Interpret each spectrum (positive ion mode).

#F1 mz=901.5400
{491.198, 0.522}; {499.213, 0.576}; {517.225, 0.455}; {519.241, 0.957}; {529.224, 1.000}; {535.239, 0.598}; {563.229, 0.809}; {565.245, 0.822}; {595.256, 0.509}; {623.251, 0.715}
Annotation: Not annotated. RT = 593 s

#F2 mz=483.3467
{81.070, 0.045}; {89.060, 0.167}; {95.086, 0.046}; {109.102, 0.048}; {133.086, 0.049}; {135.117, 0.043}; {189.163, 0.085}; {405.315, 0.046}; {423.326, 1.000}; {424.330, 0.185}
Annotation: By mass alone: 89.060 C4H9O2+. RT = 548 s

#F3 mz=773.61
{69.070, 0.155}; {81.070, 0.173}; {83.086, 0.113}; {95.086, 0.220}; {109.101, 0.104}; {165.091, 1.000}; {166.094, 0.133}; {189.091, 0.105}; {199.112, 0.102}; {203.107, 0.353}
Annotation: By mass alone: 109.101 C8H13+, 95.086 C7H11+, 83.086 C6H11+, 81.070 C6H9+, 69.070 C5H9+. RT = 536 s

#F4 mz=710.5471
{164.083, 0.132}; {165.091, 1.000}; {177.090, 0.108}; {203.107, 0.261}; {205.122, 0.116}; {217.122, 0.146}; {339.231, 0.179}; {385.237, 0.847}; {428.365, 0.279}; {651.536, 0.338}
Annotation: Not annotated. RT = 609 s

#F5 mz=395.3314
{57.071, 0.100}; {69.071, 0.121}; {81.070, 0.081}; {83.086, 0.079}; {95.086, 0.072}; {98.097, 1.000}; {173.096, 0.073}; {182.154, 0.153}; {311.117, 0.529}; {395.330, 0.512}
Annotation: By mass alone: 98.097 C6H12N+, 95.086 C7H11+, 83.086 C6H11+, 81.070 C6H9+, 69.071 C5H9+, 57.071 C4H9+. RT = 550 s

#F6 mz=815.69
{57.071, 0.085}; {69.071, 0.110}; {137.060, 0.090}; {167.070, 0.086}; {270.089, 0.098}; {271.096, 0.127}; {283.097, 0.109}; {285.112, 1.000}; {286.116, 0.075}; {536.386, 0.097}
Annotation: By mass alone: 69.071 C5H9+, 57.071 C4H9+. RT = 578 s

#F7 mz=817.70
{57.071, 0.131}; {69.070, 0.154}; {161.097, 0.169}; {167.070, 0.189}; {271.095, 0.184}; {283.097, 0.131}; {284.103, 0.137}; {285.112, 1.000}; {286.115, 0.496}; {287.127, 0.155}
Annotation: By mass alone: 69.070 C5H9+, 57.071 C4H9+. RT = 549 s

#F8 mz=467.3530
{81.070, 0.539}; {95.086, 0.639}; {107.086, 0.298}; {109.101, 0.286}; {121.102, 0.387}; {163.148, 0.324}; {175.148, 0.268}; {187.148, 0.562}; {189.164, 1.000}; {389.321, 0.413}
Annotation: By mass alone: 163.148 C12H19+, 109.101 C8H13+, 107.086 C8H11+, 95.086 C7H11+, 81.070 C6H9+. RT = 613 s

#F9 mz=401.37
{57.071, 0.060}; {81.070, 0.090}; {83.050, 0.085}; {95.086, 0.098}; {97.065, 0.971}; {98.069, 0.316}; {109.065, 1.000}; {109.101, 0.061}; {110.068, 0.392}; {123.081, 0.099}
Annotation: By mass alone: 123.081 C8H11O+, 109.101 C8H13+, 109.065 C7H9O+, 97.065 C6H9O+, 95.086 C7H11+, 83.050 C5H7O+, 81.070 C6H9+, 57.071 C4H9+. RT = 579 s

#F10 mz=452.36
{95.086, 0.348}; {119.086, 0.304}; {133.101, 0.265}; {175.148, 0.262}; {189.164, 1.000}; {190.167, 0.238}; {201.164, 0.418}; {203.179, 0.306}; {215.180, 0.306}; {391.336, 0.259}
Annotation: [M+H-H2O]+ of C31H48O3; best candidate, uncertain: methyl betulonate, C=C(C)C1CCC2(C(=O)OC)CCC3(C)C(CCC4C5(C)CCC(=O)C(C)(C)C5CCC43C)C12. Class: Prenol lipids. The selected precursor is its M+1 isotope peak. RT = 610 s

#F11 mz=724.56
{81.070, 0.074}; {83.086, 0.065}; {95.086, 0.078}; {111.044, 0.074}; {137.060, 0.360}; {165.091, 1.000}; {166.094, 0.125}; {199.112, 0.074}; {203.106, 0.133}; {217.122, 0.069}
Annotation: By mass alone: 111.044 C6H7O2+, 95.086 C7H11+, 83.086 C6H11+, 81.070 C6H9+. RT = 543 s

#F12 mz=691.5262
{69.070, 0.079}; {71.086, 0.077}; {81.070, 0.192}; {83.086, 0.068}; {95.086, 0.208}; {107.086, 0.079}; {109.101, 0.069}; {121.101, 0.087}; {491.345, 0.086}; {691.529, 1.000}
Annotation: By mass alone: 109.101 C8H13+, 107.086 C8H11+, 95.086 C7H11+, 83.086 C6H11+, 81.070 C6H9+, 71.086 C5H11+, 69.070 C5H9+. RT = 618 s

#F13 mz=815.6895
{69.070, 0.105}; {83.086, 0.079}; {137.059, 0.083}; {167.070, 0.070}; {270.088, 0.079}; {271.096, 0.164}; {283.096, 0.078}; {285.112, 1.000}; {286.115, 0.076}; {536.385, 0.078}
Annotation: By mass alone: 83.086 C6H11+, 69.070 C5H9+. RT = 598 s

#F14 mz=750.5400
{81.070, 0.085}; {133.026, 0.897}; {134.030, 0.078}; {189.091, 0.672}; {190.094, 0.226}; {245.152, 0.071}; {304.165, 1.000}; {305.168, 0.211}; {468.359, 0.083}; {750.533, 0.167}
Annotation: By mass alone: 81.070 C6H9+. RT = 535 s

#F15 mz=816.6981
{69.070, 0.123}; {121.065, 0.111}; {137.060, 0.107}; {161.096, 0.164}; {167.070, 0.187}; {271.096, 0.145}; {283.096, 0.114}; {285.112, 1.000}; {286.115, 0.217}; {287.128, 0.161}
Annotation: By mass alone: 69.070 C5H9+. RT = 583 s

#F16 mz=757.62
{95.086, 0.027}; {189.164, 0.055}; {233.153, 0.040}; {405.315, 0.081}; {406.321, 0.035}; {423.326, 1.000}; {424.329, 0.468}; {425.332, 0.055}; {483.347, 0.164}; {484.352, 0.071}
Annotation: Unassigned. RT = 569 s

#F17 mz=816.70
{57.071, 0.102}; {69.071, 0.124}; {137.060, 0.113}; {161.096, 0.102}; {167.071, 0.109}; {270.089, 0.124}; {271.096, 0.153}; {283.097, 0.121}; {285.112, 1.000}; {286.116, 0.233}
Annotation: By mass alone: 69.071 C5H9+, 57.071 C4H9+. RT = 551 s

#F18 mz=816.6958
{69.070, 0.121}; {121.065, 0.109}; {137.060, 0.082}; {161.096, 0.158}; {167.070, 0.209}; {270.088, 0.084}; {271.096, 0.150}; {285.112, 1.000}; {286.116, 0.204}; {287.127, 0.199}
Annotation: By mass alone: 69.070 C5H9+. RT = 612 s

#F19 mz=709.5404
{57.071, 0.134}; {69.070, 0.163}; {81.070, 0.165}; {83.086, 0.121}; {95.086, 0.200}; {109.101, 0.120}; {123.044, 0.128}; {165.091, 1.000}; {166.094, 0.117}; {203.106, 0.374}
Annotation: By mass alone: 123.044 C7H7O2+, 109.101 C8H13+, 95.086 C7H11+, 83.086 C6H11+, 81.070 C6H9+, 69.070 C5H9+, 57.071 C4H9+. RT = 537 s

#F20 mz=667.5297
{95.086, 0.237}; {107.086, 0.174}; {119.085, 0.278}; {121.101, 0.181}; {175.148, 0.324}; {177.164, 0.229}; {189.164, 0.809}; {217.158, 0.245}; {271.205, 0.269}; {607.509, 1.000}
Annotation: By mass alone: 119.085 C9H11+, 107.086 C8H11+, 95.086 C7H11+. RT = 612 s

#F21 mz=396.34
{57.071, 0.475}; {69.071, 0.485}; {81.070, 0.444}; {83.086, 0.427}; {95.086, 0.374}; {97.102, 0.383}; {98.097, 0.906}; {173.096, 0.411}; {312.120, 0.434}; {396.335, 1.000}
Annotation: By mass alone: 98.097 C6H12N+, 97.102 C7H13+, 95.086 C7H11+, 83.086 C6H11+, 81.070 C6H9+, 69.071 C5H9+, 57.071 C4H9+. RT = 551 s

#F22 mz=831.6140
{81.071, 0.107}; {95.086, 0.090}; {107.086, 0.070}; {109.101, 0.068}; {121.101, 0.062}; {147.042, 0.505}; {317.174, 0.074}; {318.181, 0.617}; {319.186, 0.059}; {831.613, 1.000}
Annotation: By mass alone: 109.101 C8H13+, 107.086 C8H11+, 95.086 C7H11+, 81.071 C6H9+. RT = 602 s

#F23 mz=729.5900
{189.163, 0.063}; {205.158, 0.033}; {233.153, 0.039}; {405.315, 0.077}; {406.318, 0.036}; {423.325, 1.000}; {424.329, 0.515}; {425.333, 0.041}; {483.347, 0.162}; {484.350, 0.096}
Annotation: No confident match or formula. RT = 540 s

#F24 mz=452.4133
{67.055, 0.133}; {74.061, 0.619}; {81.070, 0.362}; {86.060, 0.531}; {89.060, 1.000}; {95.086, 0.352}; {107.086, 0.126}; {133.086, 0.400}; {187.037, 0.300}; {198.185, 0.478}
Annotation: By mass alone: 107.086 C8H11+, 95.086 C7H11+, 89.060 C4H9O2+, 86.060 C4H8NO+, 81.070 C6H9+, 74.061 C3H8NO+, 67.055 C5H7+. RT = 549 s

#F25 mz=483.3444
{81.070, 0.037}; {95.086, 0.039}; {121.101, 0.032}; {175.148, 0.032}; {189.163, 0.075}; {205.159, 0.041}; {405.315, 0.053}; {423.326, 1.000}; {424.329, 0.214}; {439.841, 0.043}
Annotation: Unassigned. RT = 578 s

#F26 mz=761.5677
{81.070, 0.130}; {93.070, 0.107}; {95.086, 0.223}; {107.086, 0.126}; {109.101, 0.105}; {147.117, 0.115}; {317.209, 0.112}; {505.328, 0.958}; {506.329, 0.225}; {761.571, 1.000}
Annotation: By mass alone: 109.101 C8H13+, 107.086 C8H11+, 95.086 C7H11+, 93.070 C7H9+, 81.070 C6H9+. RT = 622 s

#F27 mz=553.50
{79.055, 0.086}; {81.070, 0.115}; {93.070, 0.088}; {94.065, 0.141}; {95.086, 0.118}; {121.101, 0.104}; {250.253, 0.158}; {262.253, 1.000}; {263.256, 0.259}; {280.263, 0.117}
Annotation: By mass alone: 95.086 C7H11+, 94.065 C6H8N+, 93.070 C7H9+, 81.070 C6H9+, 79.055 C6H7+. RT = 558 s

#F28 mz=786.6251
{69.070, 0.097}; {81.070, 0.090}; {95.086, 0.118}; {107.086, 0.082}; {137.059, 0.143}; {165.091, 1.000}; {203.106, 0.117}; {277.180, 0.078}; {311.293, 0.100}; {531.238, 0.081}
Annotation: By mass alone: 107.086 C8H11+, 95.086 C7H11+, 81.070 C6H9+, 69.070 C5H9+. RT = 545 s

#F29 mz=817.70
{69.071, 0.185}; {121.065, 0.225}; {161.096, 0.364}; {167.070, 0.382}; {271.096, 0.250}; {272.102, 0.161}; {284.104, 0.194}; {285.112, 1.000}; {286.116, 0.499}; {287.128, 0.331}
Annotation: By mass alone: 69.071 C5H9+. RT = 586 s

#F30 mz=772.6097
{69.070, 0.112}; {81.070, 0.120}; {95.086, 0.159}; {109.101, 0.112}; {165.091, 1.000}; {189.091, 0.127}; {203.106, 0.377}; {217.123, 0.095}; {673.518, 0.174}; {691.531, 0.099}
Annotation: By mass alone: 109.101 C8H13+, 95.086 C7H11+, 81.070 C6H9+, 69.070 C5H9+. RT = 536 s

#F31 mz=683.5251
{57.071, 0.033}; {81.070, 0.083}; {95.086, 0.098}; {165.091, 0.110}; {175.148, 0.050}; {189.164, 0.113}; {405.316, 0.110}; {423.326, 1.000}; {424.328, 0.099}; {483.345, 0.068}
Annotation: By mass alone: 95.086 C7H11+, 81.070 C6H9+. RT = 548 s

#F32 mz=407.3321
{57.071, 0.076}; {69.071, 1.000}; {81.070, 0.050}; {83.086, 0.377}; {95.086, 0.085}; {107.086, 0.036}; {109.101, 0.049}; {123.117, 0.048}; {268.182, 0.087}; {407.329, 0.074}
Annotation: By mass alone: 95.086 C7H11+, 83.086 C6H11+, 69.071 C5H9+, 57.071 C4H9+. RT = 551 s

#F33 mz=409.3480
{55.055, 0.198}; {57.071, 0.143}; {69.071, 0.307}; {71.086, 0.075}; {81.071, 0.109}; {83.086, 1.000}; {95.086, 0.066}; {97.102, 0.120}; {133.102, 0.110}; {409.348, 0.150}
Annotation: By mass alone: 97.102 C7H13+, 95.086 C7H11+, 83.086 C6H11+, 81.071 C6H9+, 71.086 C5H11+, 69.071 C5H9+, 57.071 C4H9+, 55.055 C4H7+. RT = 568 s

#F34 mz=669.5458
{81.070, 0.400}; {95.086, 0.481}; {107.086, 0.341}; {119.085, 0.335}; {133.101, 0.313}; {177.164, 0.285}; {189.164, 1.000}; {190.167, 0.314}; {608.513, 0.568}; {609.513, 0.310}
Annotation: By mass alone: 119.085 C9H11+, 107.086 C8H11+, 95.086 C7H11+, 81.070 C6H9+. RT = 611 s

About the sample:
Sample origin: Euphorbiaceae
MS platform: Q-Exactive Plus
Preparation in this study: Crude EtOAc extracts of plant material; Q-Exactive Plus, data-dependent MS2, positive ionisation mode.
Run details: setting: New Caledonia; extract: ethyl acetate; material: plant crude extract; method: Q-Exactive Plus, ddMS2, positive mode
Title: New Caledonian Euphorbiaceae part1
Keywords: euphorbiaceae, new-caledonia
